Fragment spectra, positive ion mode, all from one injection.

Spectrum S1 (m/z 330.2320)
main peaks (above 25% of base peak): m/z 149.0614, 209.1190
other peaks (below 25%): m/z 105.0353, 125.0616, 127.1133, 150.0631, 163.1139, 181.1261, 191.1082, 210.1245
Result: C17H32NO5+; most likely C17H28O5 as [M+NH4]+. No structure assigned. A better scan would help confirm this. Retention time: 261 s.
Peak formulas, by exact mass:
m/z 105.0353 C7H5O+
m/z 125.0616 C7H9O2+
m/z 127.1133 C8H15O+
m/z 149.0614 C9H9O2+
m/z 163.1139 C11H15O+

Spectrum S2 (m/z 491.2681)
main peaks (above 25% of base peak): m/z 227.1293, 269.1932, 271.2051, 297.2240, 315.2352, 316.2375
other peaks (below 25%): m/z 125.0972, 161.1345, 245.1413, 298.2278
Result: Tentative composition C27H39O8+. A better scan would help confirm this. Retention time: 265 s.
Peak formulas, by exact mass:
m/z 125.0972 C8H13O+
m/z 161.1345 C12H17+
m/z 227.1293 C12H19O4+
m/z 245.1413 C12H21O5+
m/z 269.1932 C19H25O+
m/z 271.2051 C19H27O+
m/z 297.2240 C21H29O+
m/z 315.2352 C21H31O2+

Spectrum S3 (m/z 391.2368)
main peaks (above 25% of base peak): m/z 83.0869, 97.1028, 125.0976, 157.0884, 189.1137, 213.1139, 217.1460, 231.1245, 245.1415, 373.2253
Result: Tentative composition C19H35O8+. Retention time: 266 s.
Peak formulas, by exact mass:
m/z 83.0869 C6H11+
m/z 97.1028 C7H13+
m/z 125.0976 C8H13O+
m/z 157.0884 C8H13O3+
m/z 189.1137 C9H17O4+
m/z 213.1139 C11H17O4+
m/z 217.1460 C11H21O4+
m/z 231.1245 C11H19O5+
m/z 245.1415 C12H21O5+
m/z 373.2253 C19H33O7+

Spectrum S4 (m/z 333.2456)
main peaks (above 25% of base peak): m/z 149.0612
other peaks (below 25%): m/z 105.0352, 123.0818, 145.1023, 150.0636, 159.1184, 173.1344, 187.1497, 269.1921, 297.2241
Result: Tentative composition C21H33O3+. A better scan would help confirm this. Retention time: 263 s.
Ranked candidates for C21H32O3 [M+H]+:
17alpha-hydroxypregnenolone, CC(=O)C1(O)CCC2C3CC=C4CC(O)CCC4(C)C3CCC21C (15%)
CC(=O)OC1CCC2C3CCC4CCCC(=O)C4(C)C3CCC12C (6%)
5beta-dihydrodeoxycorticosterone, CC12CCC(=O)CC1CCC1C2CCC2(C)C(C(=O)CO)CCC12 (6%)
CC(=O)C1CCC2C3CC4OC45CC(O)CCC5(C)C3CCC12C (4%)
not listed (69%)
Peak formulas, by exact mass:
m/z 105.0352 C7H5O+
m/z 123.0818 C8H11O+
m/z 145.1023 C11H13+
m/z 149.0612 C9H9O2+
m/z 159.1184 C12H15+
m/z 173.1344 C13H17+
m/z 187.1497 C14H19+
m/z 269.1921 C19H25O+
m/z 297.2241 C21H29O+

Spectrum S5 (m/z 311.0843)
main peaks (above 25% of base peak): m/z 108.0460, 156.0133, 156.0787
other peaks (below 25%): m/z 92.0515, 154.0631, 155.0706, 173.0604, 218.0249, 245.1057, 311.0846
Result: [M+H]+ of C12H14N4O4S; best candidate, uncertain: Sulfadimethoxine, COc1cc(NS(=O)(=O)c2ccc(N)cc2)nc(OC)n1. Likely class: Benzene and substituted derivatives. A better scan would help confirm this. Retention time: 233 s.
Ranked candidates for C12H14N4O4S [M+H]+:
Sulfadimethoxine, COc1cc(NS(=O)(=O)c2ccc(N)cc2)nc(OC)n1 (66%)
sulphamoprine, COc1cc(OC)nc(NS(=O)(=O)c2ccc(N)cc2)n1 (8%)
Sulfadoxine, COc1ncnc(NS(=O)(=O)c2ccc(N)cc2)c1OC (4%)
not listed (22%)
Peak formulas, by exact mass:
m/z 108.0460 C6H6NO+
m/z 155.0706 C8H11O3+
m/z 156.0133 C6H6NO2S+
m/z 218.0249 C6H8N3O4S+
m/z 245.1057 C12H13N4O2+
m/z 311.0846 C12H15N4O4S+ precursor

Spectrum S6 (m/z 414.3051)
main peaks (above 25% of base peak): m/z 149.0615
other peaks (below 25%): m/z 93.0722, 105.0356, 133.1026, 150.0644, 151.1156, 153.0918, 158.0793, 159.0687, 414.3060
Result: Likely Glycoursodeoxycholic acid, CC(CCC(=O)NCC(=O)O)C1CCC2C3C(O)CC4CC(O)CCC4(C)C3CCC12C or a close isomer (C26H43NO5, [M+H-2H2O]+). Likely class: Steroids and steroid derivatives. A better scan would help confirm this. Retention time: 286 s.
Peak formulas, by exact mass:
m/z 105.0356 C7H5O+
m/z 133.1026 C10H13+
m/z 149.0615 C9H9O2+
m/z 153.0918 C9H13O2+
m/z 414.3060 C26H40NO3+ precursor

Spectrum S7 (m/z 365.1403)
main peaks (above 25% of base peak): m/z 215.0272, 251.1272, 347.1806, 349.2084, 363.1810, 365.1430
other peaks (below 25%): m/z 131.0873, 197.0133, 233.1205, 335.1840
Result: Tentative composition C20H22NaO5+. This ion alone may not settle the call. Retention time: 234 s.

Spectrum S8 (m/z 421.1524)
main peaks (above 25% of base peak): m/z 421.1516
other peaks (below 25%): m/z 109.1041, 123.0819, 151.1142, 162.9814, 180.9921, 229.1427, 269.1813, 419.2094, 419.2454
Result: Tentative composition C19H26NaO9+. A better scan would help confirm this. Retention time: 271 s.
Peak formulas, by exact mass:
m/z 123.0819 C8H11O+
m/z 151.1142 C10H15O+
m/z 421.1516 C19H26NaO9+ precursor

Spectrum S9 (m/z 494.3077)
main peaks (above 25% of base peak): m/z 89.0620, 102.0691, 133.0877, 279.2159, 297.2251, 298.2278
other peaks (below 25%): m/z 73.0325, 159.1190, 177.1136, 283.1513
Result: Small ions: 89.0620 C4H9O2+. Often a marker: 89.0620 (polyethylene glycol unit); isomers are possible. No confident formula. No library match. Retention time: 235 s.

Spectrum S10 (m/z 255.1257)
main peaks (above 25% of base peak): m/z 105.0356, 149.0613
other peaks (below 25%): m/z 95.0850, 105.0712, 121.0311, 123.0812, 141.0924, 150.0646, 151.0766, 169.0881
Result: [M+H]+ of C13H18O5, probably 2-[2-(2-hydroxyethoxy)ethoxy]ethyl benzoate, O=C(OCCOCCOCCO)c1ccccc1. Likely class: Benzene and substituted derivatives. Retention time: 236 s.
Ranked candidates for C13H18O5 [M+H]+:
2-[2-(2-hydroxyethoxy)ethoxy]ethyl benzoate, O=C(OCCOCCOCCO)c1ccccc1 (77%)
not listed (23%)
Peak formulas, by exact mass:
m/z 95.0850 C7H11+
m/z 105.0356 C7H5O+ benzoyl
m/z 123.0812 C8H11O+
m/z 141.0924 C8H13O2+
m/z 149.0613 C9H9O2+
m/z 151.0766 C9H11O2+
m/z 169.0881 C9H13O3+

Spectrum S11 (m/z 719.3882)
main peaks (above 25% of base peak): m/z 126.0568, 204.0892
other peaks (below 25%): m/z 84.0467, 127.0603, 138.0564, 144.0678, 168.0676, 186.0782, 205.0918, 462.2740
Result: Tentative composition C34H59N2O12S+. Retention time: 258 s.
Peak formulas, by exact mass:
m/z 126.0568 C6H8NO2+
m/z 138.0564 C7H8NO2+
m/z 168.0676 C8H10NO3+
m/z 186.0782 C8H12NO4+
m/z 204.0892 C8H14NO5+

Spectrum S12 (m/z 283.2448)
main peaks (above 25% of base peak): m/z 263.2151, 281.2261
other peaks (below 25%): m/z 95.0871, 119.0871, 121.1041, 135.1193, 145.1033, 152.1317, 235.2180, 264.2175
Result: Small ions: 135.1193 C10H15+, 95.0871 C7H11+. No confident formula. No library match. Retention time: 249 s.

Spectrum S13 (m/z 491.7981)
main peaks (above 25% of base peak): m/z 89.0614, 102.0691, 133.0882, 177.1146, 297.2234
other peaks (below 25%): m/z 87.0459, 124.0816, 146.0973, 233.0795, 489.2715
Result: Small ions: 89.0614 C4H9O2+, 87.0459 C4H7O2+. Often a marker: 89.0614 (polyethylene glycol unit); isomers are possible. No confident formula. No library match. Retention time: 234 s.

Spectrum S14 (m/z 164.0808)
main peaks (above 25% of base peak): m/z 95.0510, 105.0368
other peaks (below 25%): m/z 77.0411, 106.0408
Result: Tentative composition C10H11O2+. The selected precursor is its M+1 isotope peak. Retention time: 272 s.

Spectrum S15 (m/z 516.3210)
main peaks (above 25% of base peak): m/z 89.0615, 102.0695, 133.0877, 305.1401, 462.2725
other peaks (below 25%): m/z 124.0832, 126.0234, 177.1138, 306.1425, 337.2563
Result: Tentative composition C26H46NO9+. A better scan would help confirm this. Retention time: 238 s.
Peak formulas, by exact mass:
m/z 89.0615 C4H9O2+
m/z 133.0877 C6H13O3+
m/z 177.1138 C8H17O4+
m/z 462.2725 C22H40NO9+

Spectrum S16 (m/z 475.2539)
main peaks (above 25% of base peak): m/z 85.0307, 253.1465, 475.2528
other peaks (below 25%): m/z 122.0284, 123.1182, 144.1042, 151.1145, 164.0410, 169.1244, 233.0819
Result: Tentative composition C22H39N2O7S+. A better scan would help confirm this. Retention time: 245 s.
Peak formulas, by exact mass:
m/z 85.0307 C4H5O2+
m/z 122.0284 C3H8NO2S+
m/z 123.1182 C9H15+
m/z 144.1042 C7H14NO2+
m/z 169.1244 C10H17O2+
m/z 233.0819 C13H13O4+
m/z 475.2528 C22H39N2O7S+ precursor

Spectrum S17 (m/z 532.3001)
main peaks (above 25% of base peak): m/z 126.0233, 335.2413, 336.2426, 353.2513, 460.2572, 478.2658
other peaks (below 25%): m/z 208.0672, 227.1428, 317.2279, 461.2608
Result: C26H46NO8S+; most likely C26H45NO8S as [M+H]+. No structure assigned. Likely class: Steroids and steroid derivatives. A better scan would help confirm this. Retention time: 232 s.
Ranked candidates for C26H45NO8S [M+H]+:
CC(CCC(=O)NCCS(=O)(=O)O)C1CCC2C3C(O)CC4C(O)C(O)CCC4(C)C3CC(O)C12C (7%)
CC(CCC(=O)NCCS(=O)(=O)O)C1CCC2(O)C3C(O)CC4CC(O)CC(O)C4(C)C3CCC12C (4%)
CC(CCC(=O)NCCS(=O)(=O)O)C1CCC2C3C(O)C(O)C4CC(O)CCC4(C)C3CC(O)C12C (in silico) (3%)
not listed (86%)
Peak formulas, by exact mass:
m/z 126.0233 C2H8NO3S+
m/z 208.0672 C7H14NO4S+
m/z 227.1428 C16H19O+
m/z 460.2572 C26H38NO4S+
m/z 478.2658 C26H40NO5S+

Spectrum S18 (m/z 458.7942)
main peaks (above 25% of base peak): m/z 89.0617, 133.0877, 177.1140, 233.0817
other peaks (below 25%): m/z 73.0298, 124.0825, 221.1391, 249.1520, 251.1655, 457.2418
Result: Small ions: 89.0617 C4H9O2+, 73.0298 C3H5O2+. Often a marker: 89.0617 (polyethylene glycol unit); isomers are possible. No confident formula. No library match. Retention time: 230 s.

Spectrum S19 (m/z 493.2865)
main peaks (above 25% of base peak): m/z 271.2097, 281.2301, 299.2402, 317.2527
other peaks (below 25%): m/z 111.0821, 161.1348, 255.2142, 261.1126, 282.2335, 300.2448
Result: Tentative composition C27H41O8+. Likely class: Steroids and steroid derivatives. Retention time: 276 s.
Ranked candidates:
CC(=O)C1CCC2C3CC=C4CC(OC5OC(C(=O)O)C(O)C(O)C5O)CCC4(C)C3CCC12C as [M+H]+ (in silico) (9%)
17alpha-hydroxypregnanolone glucuronide, CC(=O)C1(O)CCC2C3CCC4CC(OC5OC(C(=O)O)C(O)C(O)C5O)CCC4(C)C3CCC21C as [M+H-H2O]+ (3%)
not listed (88%)
Peak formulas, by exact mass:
m/z 111.0821 C7H11O+
m/z 161.1348 C12H17+
m/z 255.2142 C19H27+
m/z 261.1126 C15H17O4+
m/z 271.2097 C19H27O+
m/z 281.2301 C21H29+
m/z 299.2402 C21H31O+
m/z 317.2527 C21H33O2+

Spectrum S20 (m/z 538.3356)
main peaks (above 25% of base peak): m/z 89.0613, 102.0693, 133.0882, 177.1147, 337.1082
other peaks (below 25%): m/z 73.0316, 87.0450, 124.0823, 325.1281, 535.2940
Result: Small ions: 89.0613 C4H9O2+, 87.0450 C4H7O2+. Often a marker: 89.0613 (polyethylene glycol unit); isomers are possible. No confident formula. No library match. Retention time: 240 s.

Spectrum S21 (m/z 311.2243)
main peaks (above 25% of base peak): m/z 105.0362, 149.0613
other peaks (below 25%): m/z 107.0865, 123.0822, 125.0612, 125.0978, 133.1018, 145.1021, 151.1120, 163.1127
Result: Tentative composition C18H31O4+. Retention time: 265 s.
Peak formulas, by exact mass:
m/z 107.0865 C8H11+
m/z 123.0822 C8H11O+
m/z 125.0612 C7H9O2+
m/z 125.0978 C8H13O+
m/z 133.1018 C10H13+
m/z 145.1021 C11H13+
m/z 149.0613 C9H9O2+
m/z 151.1120 C10H15O+
m/z 163.1127 C11H15O+

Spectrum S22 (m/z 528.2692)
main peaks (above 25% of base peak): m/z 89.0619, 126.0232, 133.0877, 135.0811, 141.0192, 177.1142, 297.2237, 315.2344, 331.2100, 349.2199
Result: Tentative composition C26H42NO8S+. Likely class: Steroids and steroid derivatives. A better scan would help confirm this. Retention time: 237 s.
Peak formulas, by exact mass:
m/z 89.0619 C4H9O2+
m/z 126.0232 C2H8NO3S+
m/z 133.0877 C6H13O3+
m/z 135.0811 C9H11O+
m/z 141.0192 C6H5O4+
m/z 177.1142 C8H17O4+

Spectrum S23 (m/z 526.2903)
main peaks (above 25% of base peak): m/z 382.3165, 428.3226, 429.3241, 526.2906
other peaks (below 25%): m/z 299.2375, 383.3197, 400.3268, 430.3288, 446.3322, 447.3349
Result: Tentative composition C27H44NO7S+. Retention time: 246 s.
Peak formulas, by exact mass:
m/z 428.3226 C27H42NO3+
m/z 446.3322 C27H44NO4+
m/z 526.2906 C27H44NO7S+ precursor

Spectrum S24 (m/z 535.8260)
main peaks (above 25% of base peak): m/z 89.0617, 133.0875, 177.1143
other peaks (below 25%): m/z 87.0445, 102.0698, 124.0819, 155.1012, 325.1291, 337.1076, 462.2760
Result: Small ions: 89.0617 C4H9O2+, 87.0445 C4H7O2+. Often a marker: 89.0617 (polyethylene glycol unit); isomers are possible. No confident formula. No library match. Retention time: 239 s.

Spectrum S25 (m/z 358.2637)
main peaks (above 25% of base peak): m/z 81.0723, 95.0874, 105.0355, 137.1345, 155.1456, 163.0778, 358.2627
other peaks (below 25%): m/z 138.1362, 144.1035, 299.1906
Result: C19H36NO5+; most likely C19H35NO5 as [M+H]+. No structure assigned. Retention time: 280 s.
Peak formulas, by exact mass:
m/z 95.0874 C7H11+
m/z 105.0355 C7H5O+
m/z 137.1345 C10H17+
m/z 144.1035 C7H14NO2+
m/z 155.1456 C10H19O+
m/z 163.0778 C10H11O2+
m/z 358.2627 C19H36NO5+ precursor

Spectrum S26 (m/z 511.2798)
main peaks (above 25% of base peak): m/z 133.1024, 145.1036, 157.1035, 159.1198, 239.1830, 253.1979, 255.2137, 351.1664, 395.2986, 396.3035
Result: C27H43O7S+; most likely C27H42O7S as [M+H]+. No structure assigned. Likely class: Steroids and steroid derivatives. Retention time: 270 s.
Peak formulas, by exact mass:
m/z 133.1024 C10H13+
m/z 159.1198 C9H19S+
m/z 351.1664 C19H27O4S+
m/z 395.2986 C24H43O2S+

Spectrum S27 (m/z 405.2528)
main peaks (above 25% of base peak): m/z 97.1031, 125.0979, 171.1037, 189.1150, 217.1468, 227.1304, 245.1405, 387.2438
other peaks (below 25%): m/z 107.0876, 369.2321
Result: Tentative composition C20H37O8+. Retention time: 281 s.
Peak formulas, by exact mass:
m/z 97.1031 C7H13+
m/z 107.0876 C8H11+
m/z 125.0979 C8H13O+
m/z 171.1037 C9H15O3+
m/z 189.1150 C9H17O4+
m/z 217.1468 C11H21O4+
m/z 227.1304 C12H19O4+
m/z 245.1405 C12H21O5+
m/z 369.2321 C20H33O6+
m/z 387.2438 C20H35O7+

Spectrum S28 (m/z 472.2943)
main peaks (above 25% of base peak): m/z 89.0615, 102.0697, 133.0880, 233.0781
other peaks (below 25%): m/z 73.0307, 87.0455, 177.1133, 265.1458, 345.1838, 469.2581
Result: Tentative composition C24H42NO8+. A better scan would help confirm this. Retention time: 232 s.
Peak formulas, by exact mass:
m/z 87.0455 C4H7O2+
m/z 89.0615 C4H9O2+
m/z 133.0880 C6H13O3+
m/z 177.1133 C8H17O4+
m/z 265.1458 C15H21O4+

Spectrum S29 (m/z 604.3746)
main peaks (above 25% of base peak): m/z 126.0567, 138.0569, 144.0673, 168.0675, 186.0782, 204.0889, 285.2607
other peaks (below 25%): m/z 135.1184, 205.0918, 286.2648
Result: Small ions: 135.1184 C10H15+. Tentative formulas, best first: C30H54NO11+, score 0.08. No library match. Retention time: 247 s.

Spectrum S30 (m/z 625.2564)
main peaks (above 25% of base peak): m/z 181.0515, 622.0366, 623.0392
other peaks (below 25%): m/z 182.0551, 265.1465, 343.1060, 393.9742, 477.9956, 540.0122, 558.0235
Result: Tentative composition C30H41O14+. Some main peaks are unassigned, so the spectrum may be mixed. Retention time: 228 s.

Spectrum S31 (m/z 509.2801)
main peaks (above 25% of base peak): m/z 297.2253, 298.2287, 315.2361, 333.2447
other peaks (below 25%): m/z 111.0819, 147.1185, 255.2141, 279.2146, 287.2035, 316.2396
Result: Tentative composition C27H41O9+. A better scan would help confirm this. Retention time: 231 s.
Peak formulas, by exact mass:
m/z 111.0819 C7H11O+
m/z 147.1185 C11H15+
m/z 255.2141 C19H27+
m/z 279.2146 C21H27+
m/z 287.2035 C19H27O2+
m/z 297.2253 C21H29O+
m/z 315.2361 C21H31O2+
m/z 333.2447 C21H33O3+

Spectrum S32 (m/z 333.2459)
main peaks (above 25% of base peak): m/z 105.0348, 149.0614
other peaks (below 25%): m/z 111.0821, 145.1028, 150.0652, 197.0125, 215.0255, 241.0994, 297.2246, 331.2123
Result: Tentative composition C21H33O3+. Retention time: 231 s.
Peak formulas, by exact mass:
m/z 105.0348 C7H5O+
m/z 149.0614 C9H9O2+

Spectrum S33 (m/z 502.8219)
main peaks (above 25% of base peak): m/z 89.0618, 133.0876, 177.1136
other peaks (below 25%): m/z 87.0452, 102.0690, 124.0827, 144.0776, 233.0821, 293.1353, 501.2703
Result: Small ions: 89.0618 C4H9O2+, 87.0452 C4H7O2+. Often a marker: 89.0618 (polyethylene glycol unit); isomers are possible. No confident formula. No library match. Retention time: 235 s.

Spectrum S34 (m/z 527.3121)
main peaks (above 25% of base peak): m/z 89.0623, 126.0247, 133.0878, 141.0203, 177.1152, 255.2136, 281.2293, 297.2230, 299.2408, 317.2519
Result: Tentative composition C24H47O12+. A better scan would help confirm this. Retention time: 239 s.
Ranked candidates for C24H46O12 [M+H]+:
C#COCCOCCOCCOCCOCCOCCOCCOCCOCCOCCOCCO (7%)
C=C(C)C(=O)OCCOCCOCCOCCOCCOCCOCCOCCOCCOCCO (4%)
not listed (89%)
Peak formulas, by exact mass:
m/z 133.0878 C6H13O3+
m/z 141.0203 C6H5O4+
m/z 255.2136 C19H27+
m/z 281.2293 C21H29+
m/z 299.2408 C21H31O+
m/z 317.2519 C21H33O2+

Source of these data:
Organism or sample type: Homo sapiens
Acquired on: maXis
Preparation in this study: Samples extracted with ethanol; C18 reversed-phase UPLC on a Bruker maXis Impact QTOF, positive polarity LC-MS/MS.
This injection: clinical group: healthy late preterm infant; material: feces; method: C18 RP-UPLC maXis Impact positive mode
Repository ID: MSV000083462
